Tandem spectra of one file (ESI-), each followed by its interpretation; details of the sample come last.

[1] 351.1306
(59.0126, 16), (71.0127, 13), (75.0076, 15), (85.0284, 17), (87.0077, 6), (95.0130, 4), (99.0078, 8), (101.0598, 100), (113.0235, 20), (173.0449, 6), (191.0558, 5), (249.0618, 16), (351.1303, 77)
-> Formula candidates: C15H19N4O6- 0.15. Collision energy 27.5.

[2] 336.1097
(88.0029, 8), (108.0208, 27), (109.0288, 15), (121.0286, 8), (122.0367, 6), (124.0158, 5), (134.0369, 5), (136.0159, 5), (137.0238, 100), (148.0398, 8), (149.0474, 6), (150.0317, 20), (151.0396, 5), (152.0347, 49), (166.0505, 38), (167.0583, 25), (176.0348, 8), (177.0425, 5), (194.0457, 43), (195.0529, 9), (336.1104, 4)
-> Small ions: 149.0474 C6H5N4O-, 122.0367 C5H4N3O-, 108.0208 C4H2N3O-. Collision energy 27.5.

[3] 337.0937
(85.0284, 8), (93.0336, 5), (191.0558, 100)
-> No confident match or formula. Collision energy 27.5.

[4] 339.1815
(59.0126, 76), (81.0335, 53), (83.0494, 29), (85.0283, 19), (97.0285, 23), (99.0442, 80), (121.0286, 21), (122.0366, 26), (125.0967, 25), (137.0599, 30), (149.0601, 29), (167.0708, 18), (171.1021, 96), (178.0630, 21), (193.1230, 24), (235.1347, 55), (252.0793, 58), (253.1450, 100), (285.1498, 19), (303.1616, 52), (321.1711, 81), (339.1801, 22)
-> Precursor loses H2O to 321.1711, 2 H2O to 303.1616, 3 H2O to 285.1498, C6H10O4 to 193.1230. Small ions: 122.0366 C5H4N3O-. Collision energy 27.5.

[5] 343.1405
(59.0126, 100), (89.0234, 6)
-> Formula candidates: C17H19N4O4- 0.08. Collision energy 27.5.

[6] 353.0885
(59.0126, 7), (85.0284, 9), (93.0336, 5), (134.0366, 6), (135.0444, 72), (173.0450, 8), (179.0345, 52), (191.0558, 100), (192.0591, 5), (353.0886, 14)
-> Best ion formula, uncertain: C16H17O9-. The call may need more than this one scan. Collision energy 27.5.
Peak assignments: m/z 173.0450 C7H9O5- (loss of C9H8O4) | m/z 179.0345 C9H7O4- (loss of C7H10O5) | m/z 191.0558 C7H11O6- (loss of C9H6O3) | m/z 353.0886 C16H17O9- precursor
Chance of each structure for C16H18O9 [M-H]-: Chlorogenic Acid, O=C(C=Cc1ccc(O)c(O)c1)OC1CC(O)(C(=O)O)CC(O)C1O (42%) | none of these (58%)

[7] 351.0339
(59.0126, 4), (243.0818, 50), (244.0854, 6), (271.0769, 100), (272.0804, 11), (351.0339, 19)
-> Best ion formula, uncertain: C19H11O5S-. Collision energy 27.5.
Peak assignments: m/z 243.0818 C18H11O- (loss of CO4S) | m/z 271.0769 C19H11O2- (loss of SO3) | m/z 351.0339 C19H11O5S- precursor

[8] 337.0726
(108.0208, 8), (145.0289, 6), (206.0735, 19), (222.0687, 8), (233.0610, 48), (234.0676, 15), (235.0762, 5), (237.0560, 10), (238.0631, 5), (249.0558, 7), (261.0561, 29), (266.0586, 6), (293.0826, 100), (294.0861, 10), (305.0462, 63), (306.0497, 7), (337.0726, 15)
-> Best ion formula, uncertain: C19H13O6-. Collision energy 27.5.
Peak assignments: m/z 145.0289 C9H5O2- (loss of C10H8O4) | m/z 206.0735 C15H10O-• | m/z 233.0610 C16H9O2- (loss of C3H4O4) | m/z 235.0762 C16H11O2- (loss of C3H2O4) | m/z 237.0560 C15H9O3- (loss of C4H4O3) | m/z 249.0558 C16H9O3- (loss of C3H4O3) | m/z 261.0561 C17H9O3- (loss of C2H4O3) | m/z 293.0826 C18H13O4- (loss of CO2) | m/z 337.0726 C19H13O6- precursor

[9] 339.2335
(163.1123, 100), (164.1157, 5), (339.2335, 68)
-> [M-H]- of C23H32O2; probably 2,2`-Methylenebis(6-tert-butyl-p-cresol), Cc1cc(Cc2cc(C)cc(C(C)(C)C)c2O)c(O)c(C(C)(C)C)c1 or a near isomer. Likely class: Benzene and substituted derivatives. Collision energy 27.5.
Peak assignments: m/z 163.1123 C11H15O- (loss of C12H16O) | m/z 339.2335 C23H31O2- precursor
Chance of each structure for C23H32O2 [M-H]-: 2,2`-Methylenebis(6-tert-butyl-p-cresol), Cc1cc(Cc2cc(C)cc(C(C)(C)C)c2O)c(O)c(C(C)(C)C)c1 (48%) | CCCCc1ccc(C)c(Cc2c(C)ccc(CCCC)c2O)c1O (3%) | none of these (49%)

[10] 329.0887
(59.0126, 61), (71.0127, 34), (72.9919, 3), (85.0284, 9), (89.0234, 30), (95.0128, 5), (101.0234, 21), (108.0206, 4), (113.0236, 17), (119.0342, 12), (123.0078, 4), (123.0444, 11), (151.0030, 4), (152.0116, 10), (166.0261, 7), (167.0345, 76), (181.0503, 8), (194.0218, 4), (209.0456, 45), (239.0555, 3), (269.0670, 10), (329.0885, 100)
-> Precursor loses C2H4O2 to 269.0670. Small ions: 166.0261 C6H4N3O3-, 108.0206 C4H2N3O-. Formula candidates: C15H13N4O5- 0.09. Collision energy 27.5.

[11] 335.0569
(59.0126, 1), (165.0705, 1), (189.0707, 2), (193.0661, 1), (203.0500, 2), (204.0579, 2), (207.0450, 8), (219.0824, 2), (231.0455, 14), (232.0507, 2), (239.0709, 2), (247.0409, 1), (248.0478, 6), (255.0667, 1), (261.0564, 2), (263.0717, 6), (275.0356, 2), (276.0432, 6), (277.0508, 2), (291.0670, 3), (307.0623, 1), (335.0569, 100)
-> Best ion formula, uncertain: C19H11O6-. Collision energy 27.5.
Peak assignments: m/z 189.0707 C15H9- (loss of C4H2O6) | m/z 204.0579 C15H8O-• | m/z 219.0824 C16H11O- (loss of C3O5) | m/z 261.0564 C17H9O3- (loss of C2H2O3) | m/z 263.0717 C17H11O3- (loss of C2O3) | m/z 277.0508 C17H9O4- (loss of C2H2O2) | m/z 291.0670 C18H11O4- (loss of CO2) | m/z 307.0623 C18H11O5- (loss of CO) | m/z 335.0569 C19H11O6- precursor

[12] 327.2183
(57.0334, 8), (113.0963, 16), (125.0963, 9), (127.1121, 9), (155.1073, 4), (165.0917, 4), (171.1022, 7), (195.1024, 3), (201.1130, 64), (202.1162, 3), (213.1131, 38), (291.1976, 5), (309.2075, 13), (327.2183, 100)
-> Precursor loses H2O to 309.2075. Formula candidates: C18H31O5- 0.94. Top candidate: [M-H]- of C18H32O5. Under C18H31O5-: peaks explained: 309.2075 C18H29O4-, 291.1976 C18H27O3-, 213.1131 C11H17O4-, 201.1130 C10H17O4-, 195.1024 C11H15O3-, 171.1022 C9H15O3-, 165.0917 C10H13O2-, 155.1073 C9H15O2-. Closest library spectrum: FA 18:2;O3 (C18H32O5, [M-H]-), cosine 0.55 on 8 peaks; too weak to name it. Collision energy 27.5.

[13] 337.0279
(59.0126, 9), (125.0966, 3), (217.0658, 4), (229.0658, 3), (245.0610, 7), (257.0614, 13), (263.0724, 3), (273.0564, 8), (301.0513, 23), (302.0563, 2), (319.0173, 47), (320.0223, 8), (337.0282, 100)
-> Best ion formula, uncertain: C19H10ClO4-. Collision energy 27.5.
Peak assignments: m/z 217.0658 C16H9O- (loss of C3HClO3) | m/z 229.0658 C17H9O- (loss of C2HClO3) | m/z 245.0610 C17H9O2- (loss of C2HClO2) | m/z 337.0282 C19H10ClO4- precursor

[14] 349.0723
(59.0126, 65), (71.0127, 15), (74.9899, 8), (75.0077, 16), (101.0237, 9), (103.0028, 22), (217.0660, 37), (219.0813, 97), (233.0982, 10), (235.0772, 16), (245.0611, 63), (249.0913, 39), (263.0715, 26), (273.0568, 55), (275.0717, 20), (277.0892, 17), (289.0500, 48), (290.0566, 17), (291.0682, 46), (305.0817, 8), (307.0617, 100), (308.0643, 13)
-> Best ion formula, uncertain: C20H13O6-. Collision energy 27.5.
Peak assignments: m/z 217.0660 C16H9O- (loss of C4H4O5) | m/z 219.0813 C16H11O- (loss of C4H2O5) | m/z 233.0982 C17H13O- (loss of C3O5) | m/z 235.0772 C16H11O2- (loss of C4H2O4) | m/z 245.0611 C17H9O2- (loss of C3H4O4) | m/z 263.0715 C17H11O3- (loss of C3H2O3) | m/z 275.0717 C18H11O3- (loss of C2H2O3) | m/z 305.0817 C19H13O4- (loss of CO2) | m/z 307.0617 C18H11O5- (loss of C2H2O)

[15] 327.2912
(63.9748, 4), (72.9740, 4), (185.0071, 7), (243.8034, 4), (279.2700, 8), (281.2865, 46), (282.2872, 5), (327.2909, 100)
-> Precursor loses CH2O2 to 281.2865. Formula candidates: C20H39O3- 0.87. Under C20H39O3-: assigned ions: 281.2865 C19H37O-, 279.2700 C19H35O-. Collision energy 27.5.

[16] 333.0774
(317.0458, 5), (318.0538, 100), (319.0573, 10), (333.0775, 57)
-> C20H13O5-; most likely C20H14O5 as [M-H]-. No structure assigned. Collision energy 27.5.
Peak assignments: m/z 318.0538 C19H10O5-• | m/z 333.0775 C20H13O5- precursor
Chance of each structure for C20H14O5 [M-H]-: 19-Hydroxy-8-O-methyltetrangulol, COc1cccc2c1C(=O)c1ccc3cc(CO)cc(O)c3c1C2=O (28%) | none of these (72%)

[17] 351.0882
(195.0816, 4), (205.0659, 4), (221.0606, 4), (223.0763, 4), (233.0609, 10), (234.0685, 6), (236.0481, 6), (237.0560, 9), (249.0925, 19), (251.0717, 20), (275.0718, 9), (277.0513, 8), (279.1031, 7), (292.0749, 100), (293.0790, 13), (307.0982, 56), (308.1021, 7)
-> C20H15O6-; most likely C20H16O6 as [M-H]-. No structure assigned. Collision energy 27.5.
Peak assignments: m/z 195.0816 C14H11O- (loss of C6H4O5) | m/z 205.0659 C15H9O- (loss of C5H6O5) | m/z 221.0606 C15H9O2- (loss of C5H6O4) | m/z 223.0763 C15H11O2- (loss of C5H4O4) | m/z 233.0609 C16H9O2- (loss of C4H6O4) | m/z 237.0560 C15H9O3- (loss of C5H6O3) | m/z 249.0925 C17H13O2- (loss of C3H2O4) | m/z 251.0717 C16H11O3- (loss of C4H4O3) | m/z 275.0718 C18H11O3- (loss of C2H4O3) | m/z 277.0513 C17H9O4- (loss of C3H6O2) | m/z 279.1031 C18H15O3- (loss of C2O3) | m/z 292.0749 C18H12O4-• | m/z 307.0982 C19H15O4- (loss of CO2)
Chance of each structure for C20H16O6 [M-H]-: COc1ccc2c(c1)C(C)(C)Oc1cc3oc(C(=O)O)cc(=O)c3cc1-2 (43%) | none of these (57%)

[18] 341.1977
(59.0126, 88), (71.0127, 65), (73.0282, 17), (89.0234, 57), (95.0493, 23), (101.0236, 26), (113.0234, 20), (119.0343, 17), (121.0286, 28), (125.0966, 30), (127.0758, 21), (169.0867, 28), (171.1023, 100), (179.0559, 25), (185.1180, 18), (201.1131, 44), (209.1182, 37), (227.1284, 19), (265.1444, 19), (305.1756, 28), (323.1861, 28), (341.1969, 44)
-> C18H29O6-; most likely C18H30O6 as [M-H]-. No structure assigned. Collision energy 27.5.
Peak assignments: m/z 119.0343 C4H7O4- | m/z 125.0966 C8H13O- | m/z 127.0758 C7H11O2- | m/z 169.0867 C9H13O3- (loss of C9H16O3) | m/z 171.1023 C9H15O3- (loss of C9H14O3) | m/z 179.0559 C6H11O6- (loss of C12H18) | m/z 185.1180 C10H17O3- (loss of C8H12O3) | m/z 201.1131 C10H17O4- (loss of C8H12O2) | m/z 209.1182 C12H17O3- (loss of C6H12O3) | m/z 265.1444 C15H21O4- (loss of C3H8O2) | m/z 305.1756 C18H25O4- (loss of 2 H2O) | m/z 323.1861 C18H27O5- (loss of H2O) | m/z 341.1969 C18H29O6- precursor

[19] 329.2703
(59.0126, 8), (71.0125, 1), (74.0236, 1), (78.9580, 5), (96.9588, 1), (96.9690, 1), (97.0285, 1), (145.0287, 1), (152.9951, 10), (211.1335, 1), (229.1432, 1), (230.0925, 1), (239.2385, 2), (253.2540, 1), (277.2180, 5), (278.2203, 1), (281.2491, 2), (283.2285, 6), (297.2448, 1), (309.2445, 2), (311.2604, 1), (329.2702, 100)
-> C19H37O4-; most likely C19H38O4 as [M-H]-. No structure assigned. Collision energy 27.5.

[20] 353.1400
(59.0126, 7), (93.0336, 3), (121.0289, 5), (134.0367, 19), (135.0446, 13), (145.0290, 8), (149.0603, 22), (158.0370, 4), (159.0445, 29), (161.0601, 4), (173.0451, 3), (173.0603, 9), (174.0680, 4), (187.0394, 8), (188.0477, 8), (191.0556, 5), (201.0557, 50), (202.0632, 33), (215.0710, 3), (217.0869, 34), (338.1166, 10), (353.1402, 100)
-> C21H21O5-; most likely C21H22O5 as [M-H]-. No structure assigned. Collision energy 27.5.
Peak assignments: m/z 121.0289 C7H5O2- | m/z 134.0367 C8H6O2-• | m/z 135.0446 C8H7O2- | m/z 145.0290 C9H5O2- | m/z 149.0603 C9H9O2- | m/z 173.0451 C7H9O5- (loss of C14H12) | m/z 173.0603 C11H9O2- (loss of C10H12O3) | m/z 188.0477 C11H8O3-• | m/z 201.0557 C12H9O3- (loss of C9H12O2) | m/z 202.0632 C12H10O3-• | m/z 215.0710 C13H11O3- (loss of C8H10O2) | m/z 217.0869 C13H13O3- (loss of C8H8O2) | m/z 338.1166 C20H18O5-• | m/z 353.1402 C21H21O5- precursor

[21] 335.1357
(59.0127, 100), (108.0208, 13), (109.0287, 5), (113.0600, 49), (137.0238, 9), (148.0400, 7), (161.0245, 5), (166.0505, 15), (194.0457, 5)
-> Small ions: 108.0208 C4H2N3O-. Formula candidates: C15H19N4O5- 0.21. Collision energy 27.5.

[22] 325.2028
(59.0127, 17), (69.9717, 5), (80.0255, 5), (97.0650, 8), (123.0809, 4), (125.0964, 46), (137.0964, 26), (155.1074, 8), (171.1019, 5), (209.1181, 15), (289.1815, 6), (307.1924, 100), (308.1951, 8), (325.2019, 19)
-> Precursor loses H2O to 307.1924. Small ions: 80.0255 C3H2N3-. Collision energy 27.5.

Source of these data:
Species named by the depositors: Musa balbisiana
MS platform: Q Exactive
Dataset: Reference metabolome of Musa balbisiana, several tissues, redundant spectra removed
